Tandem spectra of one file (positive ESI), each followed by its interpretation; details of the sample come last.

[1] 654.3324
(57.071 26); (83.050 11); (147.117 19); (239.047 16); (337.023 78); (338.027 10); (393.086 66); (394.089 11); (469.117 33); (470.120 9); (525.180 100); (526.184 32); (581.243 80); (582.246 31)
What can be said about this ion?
Tentatively CC(C)(C)c1ccc(OP2(=O)OCC3(CO2)COP(=O)(Oc2ccc(C(C)(C)C)cc2C(C)(C)C)OC3)c(C(C)(C)C)c1 or a related isomer (C33H50O8P2, [M+NH4]+). Retention time: 1091 s.
Peak assignments: 581.243 C29H43O8P2+ (C4H11N lost) | 525.180 C25H35O8P2+ | 469.117 C21H27O8P2+ | 393.086 C15H23O8P2+ | 239.047 C11H12O4P+ | 147.117 C11H15+ | 83.050 C5H7O+ | 57.071 C4H9+
Chance of each structure for C33H50O8P2 [M+NH4]+: CC(C)(C)c1ccc(OP2(=O)OCC3(CO2)COP(=O)(Oc2ccc(C(C)(C)C)cc2C(C)(C)C)OC3)c(C(C)(C)C)c1, p=0.40 | something else, p=0.60

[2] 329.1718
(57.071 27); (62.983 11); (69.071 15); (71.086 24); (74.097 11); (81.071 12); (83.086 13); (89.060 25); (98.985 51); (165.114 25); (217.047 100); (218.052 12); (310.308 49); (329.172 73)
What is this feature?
By mass alone: 89.060 C4H9O2+, 83.086 C6H11+, 81.071 C6H9+, 74.097 C4H12N+, 71.086 C5H11+, 69.071 C5H9+, 57.071 C4H9+. Often a marker: 89.060 (polyethylene glycol unit); isomers are possible. No confident formula. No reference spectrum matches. Retention time: 1082 s.

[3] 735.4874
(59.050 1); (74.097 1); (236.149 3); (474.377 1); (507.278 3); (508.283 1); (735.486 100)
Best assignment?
Ion formula C36H72NaO13+; adduct and structure open. Another ion of the same compound would help confirm this. Retention time: 1100 s.

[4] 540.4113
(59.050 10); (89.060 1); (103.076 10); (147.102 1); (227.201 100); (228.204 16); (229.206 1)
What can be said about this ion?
Tentatively CCCCCCCCCCCC(=O)OCCOCCOCCOCCOCCOCCOCCOC or a related isomer (C27H54O9, [M+NH4]+). Likely class: Fatty Acyls. Retention time: 1091 s.
Peak assignments: 227.201 C14H27O2+ | 103.076 C5H11O2+ | 59.050 C3H7O+
Chance of each structure for C27H54O9 [M+NH4]+: CCCCCCCCCCCC(=O)OCCOCCOCCOCCOCCOCCOCCOC, p=0.50 | something else, p=0.50

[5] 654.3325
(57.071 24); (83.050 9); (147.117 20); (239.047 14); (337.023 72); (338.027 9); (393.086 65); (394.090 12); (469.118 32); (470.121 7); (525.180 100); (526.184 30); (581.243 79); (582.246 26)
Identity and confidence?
Tentatively CC(C)(C)c1ccc(OP2(=O)OCC3(CO2)COP(=O)(Oc2ccc(C(C)(C)C)cc2C(C)(C)C)OC3)c(C(C)(C)C)c1 or a related isomer (C33H50O8P2, [M+NH4]+). Retention time: 1094 s.
Peak assignments: 581.243 C29H43O8P2+ (C4H11N lost) | 525.180 C25H35O8P2+ | 469.118 C21H27O8P2+ | 393.086 C15H23O8P2+ | 147.117 C11H15+ | 83.050 C5H7O+ | 57.071 C4H9+
Chance of each structure for C33H50O8P2 [M+NH4]+: CC(C)(C)c1ccc(OP2(=O)OCC3(CO2)COP(=O)(Oc2ccc(C(C)(C)C)cc2C(C)(C)C)OC3)c(C(C)(C)C)c1, p=0.41 | something else, p=0.59

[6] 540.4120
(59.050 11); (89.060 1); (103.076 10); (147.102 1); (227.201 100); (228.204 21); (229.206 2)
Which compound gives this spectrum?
Tentatively CCCCCCCCCCCC(=O)OCCOCCOCCOCCOCCOCCOCCOC or a related isomer (C27H54O9, [M+NH4]+). Retention time: 1086 s.
Peak assignments: 227.201 C14H27O2+ | 103.076 C5H11O2+ | 59.050 C3H7O+
Chance of each structure for C27H54O9 [M+NH4]+: CCCCCCCCCCCC(=O)OCCOCCOCCOCCOCCOCCOCCOC, p=0.50 | something else, p=0.50

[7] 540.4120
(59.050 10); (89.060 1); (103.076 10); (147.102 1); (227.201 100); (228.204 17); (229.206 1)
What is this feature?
Tentatively CCCCCCCCCCCC(=O)OCCOCCOCCOCCOCCOCCOCCOC or a related isomer (C27H54O9, [M+NH4]+). Retention time: 1085 s.
Peak assignments: 227.201 C14H27O2+ | 103.076 C5H11O2+ | 59.050 C3H7O+
Chance of each structure for C27H54O9 [M+NH4]+: CCCCCCCCCCCC(=O)OCCOCCOCCOCCOCCOCCOCCOC, p=0.50 | something else, p=0.50

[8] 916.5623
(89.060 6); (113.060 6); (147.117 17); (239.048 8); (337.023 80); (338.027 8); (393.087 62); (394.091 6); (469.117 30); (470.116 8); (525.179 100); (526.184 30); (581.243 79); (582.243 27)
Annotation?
By mass alone: 147.117 C11H15+, 89.060 C4H9O2+. No confident formula. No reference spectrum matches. Retention time: 1099 s.

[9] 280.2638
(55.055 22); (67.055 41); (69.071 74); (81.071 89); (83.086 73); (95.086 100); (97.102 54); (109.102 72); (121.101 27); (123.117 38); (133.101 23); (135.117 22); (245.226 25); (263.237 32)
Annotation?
Tentatively the lipid FA 18:2 amide (C18H33NO, [M+H]+). Retention time: 1093 s.
Peak assignments: 263.237 C18H31O+ (NH3 lost) | 245.226 C18H29+ (H2O + NH3 lost) | 135.117 C10H15+ | 123.117 C9H15+ | 121.101 C9H13+ | 109.102 C8H13+ | 97.102 C7H13+ | 95.086 C7H11+ | 83.086 C6H11+ | 81.071 C6H9+ | 69.071 C5H9+ | 67.055 C5H7+ | 55.055 C4H7+

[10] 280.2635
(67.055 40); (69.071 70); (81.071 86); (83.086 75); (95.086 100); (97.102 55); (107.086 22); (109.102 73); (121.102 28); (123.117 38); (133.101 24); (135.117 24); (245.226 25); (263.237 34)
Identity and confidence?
Tentatively the lipid FA 18:2 amide (C18H33NO, [M+H]+). Retention time: 1091 s.
Peak assignments: 263.237 C18H31O+ (NH3 lost) | 245.226 C18H29+ (H2O + NH3 lost) | 135.117 C10H15+ | 123.117 C9H15+ | 121.102 C9H13+ | 109.102 C8H13+ | 107.086 C8H11+ | 97.102 C7H13+ | 95.086 C7H11+ | 83.086 C6H11+ | 81.071 C6H9+ | 69.071 C5H9+ | 67.055 C5H7+

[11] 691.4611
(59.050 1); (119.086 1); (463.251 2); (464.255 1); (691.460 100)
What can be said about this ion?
Tentatively CCCCCCCCCCCCCC(=O)OCCOCCOCCOCCOCCOCCOCCOCCOCCOCCO or a related isomer (C34H68O12, [M+Na]+). Likely class: Fatty Acyls. Another ion of the same compound would help confirm this. Retention time: 1102 s.
Peak assignments: 691.460 C34H68NaO12+ precursor | 463.251 C20H40NaO10+ | 119.086 C9H11+ | 59.050 C3H7O+

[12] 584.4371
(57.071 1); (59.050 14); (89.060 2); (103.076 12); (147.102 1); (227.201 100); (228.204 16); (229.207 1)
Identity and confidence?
Tentatively CCCCCCCCCCCC(=O)OCCOCCOCCOCCOCCOCCOCCOCCOC or a related isomer (C29H58O10, [M+NH4]+). Likely class: Fatty Acyls. Retention time: 1084 s.
Peak assignments: 227.201 C14H27O2+ | 103.076 C5H11O2+ | 59.050 C3H7O+
Chance of each structure for C29H58O10 [M+NH4]+: CCCCCCCCCCCC(=O)OCCOCCOCCOCCOCCOCCOCCOCCOC, p=0.54 | something else, p=0.46

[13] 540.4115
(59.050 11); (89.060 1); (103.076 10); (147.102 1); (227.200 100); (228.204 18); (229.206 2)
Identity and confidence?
Tentatively CCCCCCCCCCCC(=O)OCCOCCOCCOCCOCCOCCOCCOC or a related isomer (C27H54O9, [M+NH4]+). Likely class: Fatty Acyls. Retention time: 1080 s.
Peak assignments: 227.200 C14H27O2+ | 103.076 C5H11O2+ | 59.050 C3H7O+
Chance of each structure for C27H54O9 [M+NH4]+: CCCCCCCCCCCC(=O)OCCOCCOCCOCCOCCOCCOCCOC, p=0.50 | something else, p=0.50

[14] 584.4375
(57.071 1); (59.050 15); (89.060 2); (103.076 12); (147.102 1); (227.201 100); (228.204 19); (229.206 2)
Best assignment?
Tentatively CCCCCCCCCCCC(=O)OCCOCCOCCOCCOCCOCCOCCOCCOC or a related isomer (C29H58O10, [M+NH4]+). Likely class: Fatty Acyls. Retention time: 1082 s.
Peak assignments: 227.201 C14H27O2+ | 103.076 C5H11O2+ | 59.050 C3H7O+
Chance of each structure for C29H58O10 [M+NH4]+: CCCCCCCCCCCC(=O)OCCOCCOCCOCCOCCOCCOCCOCCOC, p=0.54 | something else, p=0.46

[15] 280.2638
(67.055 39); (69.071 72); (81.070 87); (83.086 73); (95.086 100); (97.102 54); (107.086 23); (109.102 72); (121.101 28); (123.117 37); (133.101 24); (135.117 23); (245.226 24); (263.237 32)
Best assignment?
Tentatively the lipid FA 18:2 amide (C18H33NO, [M+H]+). Retention time: 1097 s.
Peak assignments: 263.237 C18H31O+ (NH3 lost) | 245.226 C18H29+ (H2O + NH3 lost) | 135.117 C10H15+ | 123.117 C9H15+ | 121.101 C9H13+ | 109.102 C8H13+ | 107.086 C8H11+ | 97.102 C7H13+ | 95.086 C7H11+ | 83.086 C6H11+ | 81.070 C6H9+ | 69.071 C5H9+ | 67.055 C5H7+

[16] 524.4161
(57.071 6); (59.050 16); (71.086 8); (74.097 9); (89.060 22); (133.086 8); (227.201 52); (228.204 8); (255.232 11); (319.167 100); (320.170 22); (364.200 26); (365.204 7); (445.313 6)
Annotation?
Ion formula probably C27H58NO8+. Much of the strong signal is not assigned to this ion. Retention time: 1096 s.

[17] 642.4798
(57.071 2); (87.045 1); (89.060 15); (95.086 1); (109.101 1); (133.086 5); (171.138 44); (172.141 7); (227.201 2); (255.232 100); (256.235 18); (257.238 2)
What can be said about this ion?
Tentatively CCCCCCCCCCCCCC(=O)OCCOCCOCCOCCOCCOCCOCCOCCOCCO or a related isomer (C32H64O11, [M+NH4]+). Likely class: Fatty Acyls. Retention time: 1102 s.
Peak assignments: 255.232 C16H31O2+ | 171.138 C10H19O2+ | 89.060 C4H9O2+
Chance of each structure for C32H64O11 [M+NH4]+: CCCCCCCCCCCCCC(=O)OCCOCCOCCOCCOCCOCCOCCOCCOCCO, p=0.66 | something else, p=0.34

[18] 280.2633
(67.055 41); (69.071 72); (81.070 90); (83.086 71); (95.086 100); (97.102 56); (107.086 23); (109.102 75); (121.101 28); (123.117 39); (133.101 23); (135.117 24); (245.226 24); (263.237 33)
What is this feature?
Tentatively the lipid FA 18:2 amide (C18H33NO, [M+H]+). Retention time: 1088 s.
Peak assignments: 245.226 C18H29+ (H2O + NH3 lost) | 135.117 C10H15+ | 123.117 C9H15+ | 121.101 C9H13+ | 109.102 C8H13+ | 107.086 C8H11+ | 97.102 C7H13+ | 95.086 C7H11+ | 83.086 C6H11+ | 81.070 C6H9+ | 69.071 C5H9+ | 67.055 C5H7+

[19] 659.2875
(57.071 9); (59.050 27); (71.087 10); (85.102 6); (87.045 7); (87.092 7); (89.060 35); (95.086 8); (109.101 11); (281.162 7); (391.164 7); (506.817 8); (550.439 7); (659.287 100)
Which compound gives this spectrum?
Ion C33H50NaO8P2+, likely [M+Na]+ of C33H50O8P2; structure open. Another ion of the same compound would help confirm this. Retention time: 1093 s.
Peak assignments: 659.287 C33H50NaO8P2+ precursor | 109.101 C8H13+ | 95.086 C7H11+ | 87.045 C4H7O2+ | 85.102 C6H13+ | 71.087 C5H11+ | 59.050 C3H7O+ | 57.071 C4H9+

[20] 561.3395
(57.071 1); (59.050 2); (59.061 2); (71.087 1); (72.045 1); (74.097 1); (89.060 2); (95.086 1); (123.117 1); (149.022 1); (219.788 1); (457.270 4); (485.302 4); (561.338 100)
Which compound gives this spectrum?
By mass alone: 123.117 C9H15+, 95.086 C7H11+, 89.060 C4H9O2+, 74.097 C4H12N+, 72.045 C3H6NO+, 71.087 C5H11+, 59.061 C2H7N2+, 59.050 C3H7O+, 57.071 C4H9+. Often a marker: 89.060 (polyethylene glycol unit); isomers are possible. Candidate ion formulas, none certain: C27H49N2O10+ (79% of fragment height). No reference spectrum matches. Retention time: 1082 s.

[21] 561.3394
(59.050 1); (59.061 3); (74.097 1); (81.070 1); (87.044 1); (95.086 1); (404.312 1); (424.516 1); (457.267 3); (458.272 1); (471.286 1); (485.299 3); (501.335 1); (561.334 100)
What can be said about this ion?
By mass alone: 95.086 C7H11+, 87.044 C4H7O2+, 81.070 C6H9+, 74.097 C4H12N+, 59.061 C2H7N2+, 59.050 C3H7O+. No confident formula. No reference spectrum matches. Retention time: 1084 s.

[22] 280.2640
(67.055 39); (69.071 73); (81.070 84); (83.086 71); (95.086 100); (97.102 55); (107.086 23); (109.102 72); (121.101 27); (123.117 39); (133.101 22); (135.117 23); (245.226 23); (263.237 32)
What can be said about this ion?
Tentatively the lipid FA 18:2 amide (C18H33NO, [M+H]+). Retention time: 1101 s.
Peak assignments: 245.226 C18H29+ (H2O + NH3 lost) | 135.117 C10H15+ | 123.117 C9H15+ | 121.101 C9H13+ | 109.102 C8H13+ | 107.086 C8H11+ | 97.102 C7H13+ | 95.086 C7H11+ | 83.086 C6H11+ | 81.070 C6H9+ | 69.071 C5H9+ | 67.055 C5H7+

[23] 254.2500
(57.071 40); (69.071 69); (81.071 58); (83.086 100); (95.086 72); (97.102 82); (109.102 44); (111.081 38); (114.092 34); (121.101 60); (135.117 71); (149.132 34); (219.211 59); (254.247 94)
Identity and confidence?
By mass alone: 111.081 C7H11O+, 109.102 C8H13+, 97.102 C7H13+, 95.086 C7H11+, 83.086 C6H11+, 81.071 C6H9+, 69.071 C5H9+, 57.071 C4H9+. No confident formula. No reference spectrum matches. Retention time: 1094 s.

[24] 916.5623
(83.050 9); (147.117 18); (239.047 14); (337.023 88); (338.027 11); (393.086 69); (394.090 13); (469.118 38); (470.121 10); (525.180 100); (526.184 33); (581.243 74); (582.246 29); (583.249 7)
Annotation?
By mass alone: 147.117 C11H15+, 83.050 C5H7O+. No confident formula. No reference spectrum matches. Retention time: 1092 s.

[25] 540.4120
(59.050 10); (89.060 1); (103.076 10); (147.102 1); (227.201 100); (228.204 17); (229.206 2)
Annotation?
Tentatively CCCCCCCCCCCC(=O)OCCOCCOCCOCCOCCOCCOCCOC or a related isomer (C27H54O9, [M+NH4]+). Likely class: Fatty Acyls. Retention time: 1087 s.
Peak assignments: 227.201 C14H27O2+ | 103.076 C5H11O2+ | 59.050 C3H7O+
Chance of each structure for C27H54O9 [M+NH4]+: CCCCCCCCCCCC(=O)OCCOCCOCCOCCOCCOCCOCCOC, p=0.50 | something else, p=0.50

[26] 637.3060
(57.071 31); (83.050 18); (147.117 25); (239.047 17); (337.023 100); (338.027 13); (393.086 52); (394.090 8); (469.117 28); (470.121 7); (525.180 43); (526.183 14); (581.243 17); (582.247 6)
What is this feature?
Ion C33H51O8P2+, likely [M+H]+ of C33H50O8P2; structure open. Retention time: 1094 s.
Peak assignments: 581.243 C29H43O8P2+ (C4H8 lost) | 525.180 C25H35O8P2+ | 469.117 C21H27O8P2+ | 393.086 C15H23O8P2+ | 337.023 C11H15O8P2+ | 239.047 C11H12O4P+ | 147.117 C11H15+ | 83.050 C5H7O+ | 57.071 C4H9+
Chance of each structure for C33H50O8P2 [M+H]+: CC(C)(C)c1ccc(OP2(=O)OCC3(CO2)COP(=O)(Oc2ccc(C(C)(C)C)cc2C(C)(C)C)OC3)c(C(C)(C)C)c1, p=0.48 | something else, p=0.52

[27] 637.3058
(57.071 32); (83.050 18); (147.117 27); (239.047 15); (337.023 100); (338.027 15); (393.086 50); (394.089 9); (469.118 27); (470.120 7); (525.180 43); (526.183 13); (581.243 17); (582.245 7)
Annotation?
Ion C33H51O8P2+, likely [M+H]+ of C33H50O8P2; structure open. Retention time: 1090 s.
Peak assignments: 581.243 C29H43O8P2+ (C4H8 lost) | 525.180 C25H35O8P2+ | 469.118 C21H27O8P2+ | 393.086 C15H23O8P2+ | 337.023 C11H15O8P2+ | 239.047 C11H12O4P+ | 147.117 C11H15+ | 83.050 C5H7O+ | 57.071 C4H9+
Chance of each structure for C33H50O8P2 [M+H]+: CC(C)(C)c1ccc(OP2(=O)OCC3(CO2)COP(=O)(Oc2ccc(C(C)(C)C)cc2C(C)(C)C)OC3)c(C(C)(C)C)c1, p=0.48 | something else, p=0.52

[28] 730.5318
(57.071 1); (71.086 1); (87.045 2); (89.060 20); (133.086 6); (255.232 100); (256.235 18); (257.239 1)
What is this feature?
Likely CCCCCCCCCCCCCC(=O)OCCOCCOCCOCCOCCOCCOCCOCCOCCOCCOCCO or a close isomer (C36H72O13, [M+NH4]+). Likely class: Fatty Acyls. Retention time: 1098 s.
Peak assignments: 255.232 C16H31O2+ | 89.060 C4H9O2+
Chance of each structure for C36H72O13 [M+NH4]+: CCCCCCCCCCCCCC(=O)OCCOCCOCCOCCOCCOCCOCCOCCOCCOCCOCCO, p=0.74 | something else, p=0.26

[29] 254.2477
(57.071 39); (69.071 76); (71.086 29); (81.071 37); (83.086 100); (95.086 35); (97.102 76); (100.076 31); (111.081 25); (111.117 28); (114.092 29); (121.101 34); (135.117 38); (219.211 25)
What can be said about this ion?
Ion C16H32NO+, likely [M+H]+ of C16H31NO; structure open. Likely class: Fatty Acyls. Retention time: 1086 s.
Peak assignments: 219.211 C16H27+ (H2O + NH3 lost) | 135.117 C10H15+ | 121.101 C9H13+ | 114.092 C6H12NO+ | 111.117 C8H15+ | 111.081 C7H11O+ | 100.076 C5H10NO+ | 97.102 C7H13+ | 95.086 C7H11+ | 83.086 C6H11+ | 81.071 C6H9+ | 71.086 C5H11+ | 69.071 C5H9+ | 57.071 C4H9+

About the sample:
Source: Theonella swinhoei
MS platform: Q Exactive
Strain: yellow chemotype
Project: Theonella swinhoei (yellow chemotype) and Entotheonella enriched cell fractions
